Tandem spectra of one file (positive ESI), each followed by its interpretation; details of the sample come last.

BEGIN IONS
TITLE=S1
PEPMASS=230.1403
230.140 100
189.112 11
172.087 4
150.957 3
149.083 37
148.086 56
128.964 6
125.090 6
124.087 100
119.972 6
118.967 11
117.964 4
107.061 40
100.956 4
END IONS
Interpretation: Tentative composition C12H16N5+. This scan alone may not settle the call. Observed at 12.3 min.
Fragment ions: 107.061: C6H7N2+ (C6H9N3 lost); 124.087: C6H10N3+ (C6H6N2 lost); 149.083: C7H9N4+ (C5H7N lost); 230.140: C12H16N5+ precursor

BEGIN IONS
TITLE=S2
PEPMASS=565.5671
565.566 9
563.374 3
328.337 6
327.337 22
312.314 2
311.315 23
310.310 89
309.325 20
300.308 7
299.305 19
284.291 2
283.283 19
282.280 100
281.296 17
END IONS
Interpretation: Likely N-[2-(hexadecanoylamino)ethyl]octadecanamide, CCCCCCCCCCCCCCCCCC(=O)NCCNC(=O)CCCCCCCCCCCCCCC or a close isomer (C36H72N2O2, [M+H]+). Class: Fatty Acyls. Observed at 10.3 min.
Fragment ions: 281.296: C18H37N2+; 282.280: C18H36NO+; 299.305: C18H39N2O+; 310.310: C20H40NO+; 327.337: C20H43N2O+; 565.566: C36H73N2O2+ precursor
Structure candidates for C36H72N2O2 [M+H]+, most likely first: N-[2-(hexadecanoylamino)ethyl]octadecanamide, CCCCCCCCCCCCCCCCCC(=O)NCCNC(=O)CCCCCCCCCCCCCCC 0.73; something else 0.27

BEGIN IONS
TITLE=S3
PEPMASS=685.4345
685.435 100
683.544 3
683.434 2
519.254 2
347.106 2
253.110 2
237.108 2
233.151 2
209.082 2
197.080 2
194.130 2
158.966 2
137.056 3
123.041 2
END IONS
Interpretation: Tentative composition C42H63NaO4P+. This scan alone may not settle the call. Observed at 11.4 min.

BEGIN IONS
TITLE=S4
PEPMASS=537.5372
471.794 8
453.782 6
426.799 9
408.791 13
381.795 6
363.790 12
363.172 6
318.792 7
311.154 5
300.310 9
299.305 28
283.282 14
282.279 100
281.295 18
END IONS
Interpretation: [M+H]+ of C34H68N2O2; a weak lead is N-[2-(hexadecanoylamino)ethyl]hexadecanamide, CCCCCCCCCCCCCCCC(=O)NCCNC(=O)CCCCCCCCCCCCCCC or something close to it. This scan alone may not settle the call. Observed at 10.3 min.
Fragment ions: 281.295: C18H37N2+; 282.279: C18H36NO+
Structure candidates for C34H68N2O2 [M+H]+, most likely first: N-[2-(hexadecanoylamino)ethyl]hexadecanamide, CCCCCCCCCCCCCCCC(=O)NCCNC(=O)CCCCCCCCCCCCCCC 0.56; something else 0.44

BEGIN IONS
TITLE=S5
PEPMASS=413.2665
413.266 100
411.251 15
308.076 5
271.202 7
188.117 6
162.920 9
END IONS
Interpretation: Tentative composition C24H38NaO4+. Observed at 5.8 min.

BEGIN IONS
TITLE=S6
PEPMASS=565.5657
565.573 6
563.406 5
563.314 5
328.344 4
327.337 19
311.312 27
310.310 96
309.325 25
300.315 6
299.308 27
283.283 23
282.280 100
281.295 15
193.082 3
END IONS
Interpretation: Likely N-[2-(hexadecanoylamino)ethyl]octadecanamide, CCCCCCCCCCCCCCCCCC(=O)NCCNC(=O)CCCCCCCCCCCCCCC or a close isomer (C36H72N2O2, [M+H]+). Class: Fatty Acyls. Observed at 10.2 min.
Fragment ions: 281.295: C18H37N2+; 282.280: C18H36NO+; 310.310: C20H40NO+; 327.337: C20H43N2O+; 565.573: C36H73N2O2+ precursor
Structure candidates for C36H72N2O2 [M+H]+, most likely first: N-[2-(hexadecanoylamino)ethyl]octadecanamide, CCCCCCCCCCCCCCCCCC(=O)NCCNC(=O)CCCCCCCCCCCCCCC 0.73; something else 0.27

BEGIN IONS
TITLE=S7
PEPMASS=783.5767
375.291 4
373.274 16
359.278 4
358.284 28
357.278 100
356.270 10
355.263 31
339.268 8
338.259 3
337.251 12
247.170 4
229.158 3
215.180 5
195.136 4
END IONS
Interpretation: Tentative composition C48H79O8+. Observed at 6.4 min.

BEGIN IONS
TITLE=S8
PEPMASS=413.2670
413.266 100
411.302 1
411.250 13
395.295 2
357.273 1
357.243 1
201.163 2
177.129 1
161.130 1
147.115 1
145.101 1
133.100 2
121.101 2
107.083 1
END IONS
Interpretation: The ion is C24H38NaO4+. This scan alone may not settle the call. Observed at 5.9 min.

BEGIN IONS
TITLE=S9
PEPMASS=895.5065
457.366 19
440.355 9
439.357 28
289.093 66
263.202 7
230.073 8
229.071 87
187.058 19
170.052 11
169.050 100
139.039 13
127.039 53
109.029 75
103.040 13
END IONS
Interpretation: Likely formula C47H74O16 ([M+H]+, ion C47H75O16+). Class: Prenol lipids. Observed at 6.5 min.
Fragment ions: 109.029: C6H5O2+; 127.039: C6H7O3+; 139.039: C7H7O3+; 169.050: C8H9O4+; 229.071: C10H13O6+; 289.093: C12H17O8+; 439.357: C30H47O2+

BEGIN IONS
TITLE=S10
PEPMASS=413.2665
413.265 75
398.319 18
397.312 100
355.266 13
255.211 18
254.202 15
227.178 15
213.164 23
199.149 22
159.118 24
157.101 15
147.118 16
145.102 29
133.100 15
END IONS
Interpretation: Likely formula C24H38O4 ([M+Na]+, ion C24H38NaO4+). Observed at 6.4 min.

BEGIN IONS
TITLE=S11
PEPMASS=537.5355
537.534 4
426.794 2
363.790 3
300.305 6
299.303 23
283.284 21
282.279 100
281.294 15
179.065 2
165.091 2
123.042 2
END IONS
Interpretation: [M+H]+ of C34H68N2O2; a weak lead is N-[2-(hexadecanoylamino)ethyl]hexadecanamide, CCCCCCCCCCCCCCCC(=O)NCCNC(=O)CCCCCCCCCCCCCCC or something close to it. Class: Fatty Acyls. Observed at 11.7 min.
Fragment ions: 282.279: C18H36NO+; 537.534: C34H69N2O2+ precursor
Structure candidates for C34H68N2O2 [M+H]+, most likely first: N-[2-(hexadecanoylamino)ethyl]hexadecanamide, CCCCCCCCCCCCCCCC(=O)NCCNC(=O)CCCCCCCCCCCCCCC 0.64; something else 0.36

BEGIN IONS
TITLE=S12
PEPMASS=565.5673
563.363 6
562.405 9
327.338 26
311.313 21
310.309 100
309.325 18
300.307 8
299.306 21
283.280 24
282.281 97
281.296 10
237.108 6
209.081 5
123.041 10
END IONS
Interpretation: The ion is C36H73N2O2+. This scan alone may not settle the call. Observed at 10.8 min.

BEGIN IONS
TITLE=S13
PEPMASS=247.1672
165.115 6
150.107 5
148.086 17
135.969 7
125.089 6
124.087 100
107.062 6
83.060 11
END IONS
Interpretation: Tentative composition C12H19N6+. Another ion of the same compound would help confirm this. Observed at 12.1 min.
Fragment ions: 83.060: C4H7N2+ (C8H12N4 lost); 124.087: C6H10N3+ (C6H9N3 lost)

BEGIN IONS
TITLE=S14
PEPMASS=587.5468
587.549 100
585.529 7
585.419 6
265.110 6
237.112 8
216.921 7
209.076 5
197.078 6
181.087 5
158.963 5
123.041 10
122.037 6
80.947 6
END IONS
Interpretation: Likely inorganic or metal-containing ion. This scan alone may not settle the call. Observed at 11.6 min.

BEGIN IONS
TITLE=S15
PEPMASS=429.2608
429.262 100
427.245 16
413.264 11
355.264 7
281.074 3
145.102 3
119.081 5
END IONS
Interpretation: Tentative composition C24H38NaO5+. Observed at 5.8 min.

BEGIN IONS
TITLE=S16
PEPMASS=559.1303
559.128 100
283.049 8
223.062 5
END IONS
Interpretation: Likely siloxane background ion. This scan alone may not settle the call. Observed at 8.7 min.

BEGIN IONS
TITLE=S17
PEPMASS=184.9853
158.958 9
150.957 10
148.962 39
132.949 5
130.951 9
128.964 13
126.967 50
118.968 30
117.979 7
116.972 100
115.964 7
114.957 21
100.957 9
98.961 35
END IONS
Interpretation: Likely inorganic or metal-containing ion. Observed at 12.3 min.

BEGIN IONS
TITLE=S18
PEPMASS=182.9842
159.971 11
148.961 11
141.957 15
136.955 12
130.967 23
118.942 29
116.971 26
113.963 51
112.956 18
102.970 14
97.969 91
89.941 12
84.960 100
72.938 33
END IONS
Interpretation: Likely inorganic or metal-containing ion. Observed at 12.5 min.

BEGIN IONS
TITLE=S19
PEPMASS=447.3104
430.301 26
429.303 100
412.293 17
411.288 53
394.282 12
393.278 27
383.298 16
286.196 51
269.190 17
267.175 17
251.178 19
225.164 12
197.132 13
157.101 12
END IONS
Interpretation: Tentative composition C27H43O5+. Another ion of the same compound would help confirm this. Observed at 5.9 min.

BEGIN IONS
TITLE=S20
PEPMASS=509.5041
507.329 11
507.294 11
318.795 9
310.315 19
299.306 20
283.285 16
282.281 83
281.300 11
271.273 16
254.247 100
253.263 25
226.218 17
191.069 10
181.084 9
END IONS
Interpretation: The ion is C32H65N2O2+. This scan alone may not settle the call. Observed at 10.9 min.

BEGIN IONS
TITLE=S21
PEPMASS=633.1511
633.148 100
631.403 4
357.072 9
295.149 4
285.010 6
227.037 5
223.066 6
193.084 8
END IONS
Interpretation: Likely siloxane background ion. This scan alone may not settle the call. Observed at 9.2 min.

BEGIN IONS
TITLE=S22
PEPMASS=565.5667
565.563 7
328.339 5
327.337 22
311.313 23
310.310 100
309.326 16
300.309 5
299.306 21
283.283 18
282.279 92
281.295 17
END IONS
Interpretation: Likely N-[2-(hexadecanoylamino)ethyl]octadecanamide, CCCCCCCCCCCCCCCCCC(=O)NCCNC(=O)CCCCCCCCCCCCCCC or a close isomer (C36H72N2O2, [M+H]+). Class: Fatty Acyls. Observed at 10.3 min.
Fragment ions: 281.295: C18H37N2+; 282.279: C18H36NO+; 299.306: C18H39N2O+; 310.310: C20H40NO+; 327.337: C20H43N2O+; 565.563: C36H73N2O2+ precursor
Structure candidates for C36H72N2O2 [M+H]+, most likely first: N-[2-(hexadecanoylamino)ethyl]octadecanamide, CCCCCCCCCCCCCCCCCC(=O)NCCNC(=O)CCCCCCCCCCCCCCC 0.73; something else 0.27

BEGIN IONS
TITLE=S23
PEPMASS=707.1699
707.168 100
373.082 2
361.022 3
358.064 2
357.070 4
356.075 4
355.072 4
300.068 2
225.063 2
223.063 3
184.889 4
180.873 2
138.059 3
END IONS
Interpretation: Likely siloxane background ion. This scan alone may not settle the call. Observed at 9.7 min.

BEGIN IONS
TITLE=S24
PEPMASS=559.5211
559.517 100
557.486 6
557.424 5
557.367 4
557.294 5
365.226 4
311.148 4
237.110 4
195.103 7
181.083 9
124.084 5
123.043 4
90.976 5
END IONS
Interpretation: Likely inorganic or metal-containing ion. This scan alone may not settle the call. Observed at 11.6 min.

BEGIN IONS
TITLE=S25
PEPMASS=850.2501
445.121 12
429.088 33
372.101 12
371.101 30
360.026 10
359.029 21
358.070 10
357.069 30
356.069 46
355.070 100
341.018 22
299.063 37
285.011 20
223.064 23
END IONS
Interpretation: Likely siloxane background ion. Observed at 10.6 min.

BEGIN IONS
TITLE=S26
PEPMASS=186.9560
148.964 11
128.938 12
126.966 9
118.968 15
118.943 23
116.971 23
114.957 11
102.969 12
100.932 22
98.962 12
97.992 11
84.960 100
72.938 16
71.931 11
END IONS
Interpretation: Likely inorganic or metal-containing ion. Observed at 12.5 min.

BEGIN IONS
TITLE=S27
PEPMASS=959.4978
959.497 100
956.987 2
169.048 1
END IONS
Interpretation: The ion is C49H76NaO17+. Another ion of the same compound would help confirm this. Observed at 6.9 min.

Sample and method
Organism: Acinonyx jubatus
Acquired on: maXis
Run details: material: feces; treatment: diet change to new meat diet; method: C18 positive ESI maXis; health: healthy; time: DAY 4
Dataset: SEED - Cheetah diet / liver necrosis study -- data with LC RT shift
